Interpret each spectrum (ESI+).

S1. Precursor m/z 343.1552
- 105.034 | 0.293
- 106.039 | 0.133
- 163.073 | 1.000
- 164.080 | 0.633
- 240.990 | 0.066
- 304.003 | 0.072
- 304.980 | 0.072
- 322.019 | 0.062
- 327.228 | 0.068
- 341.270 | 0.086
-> Composition C20H23O5+; not identified further. This scan alone may not settle the call. Much of the strong signal is not assigned to this ion. RT = 8.0 min

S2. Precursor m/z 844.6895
- 262.248 | 0.222
- 280.259 | 0.221
- 664.628 | 0.206 "C42H82NO4+"
- 665.639 | 0.120 "C43H85O4+"
- 682.562 | 0.262 "C40H76NO7+"
- 682.633 | 1.000 "C42H84NO5+"
- 683.561 | 0.133
- 683.642 | 0.387
- 684.611 | 0.133 "C41H82NO6+"
- 684.654 | 0.159 "C42H86NO5+"
-> Probably HexCer 42:1;O4, C48H93NO10, as [M+H]+. Confidence 0.74. RT = 8.1 min

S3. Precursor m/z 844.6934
- 262.254 | 0.458 "C18H32N+"
- 280.262 | 0.166 "C18H34NO+"
- 298.279 | 0.187
- 646.622 | 0.206 "C46H80N+"
- 664.568 | 0.212 "C37H78NO8+"
- 664.620 | 0.489 "C42H82NO4+"
- 665.627 | 0.198 "C46H81O2+"
- 682.568 | 0.167 "C40H76NO7+"
- 682.633 | 1.000 "C42H84NO5+"
- 683.632 | 0.620 "C46H83O3+"
-> A weak lead: HexCer 42:1;O4, C48H93NO10, [M+H]+. This scan alone may not settle the call. Confidence 0.68. RT = 8.1 min

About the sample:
Acquired on: maXis
Method: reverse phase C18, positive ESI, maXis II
Run type: blank
Project: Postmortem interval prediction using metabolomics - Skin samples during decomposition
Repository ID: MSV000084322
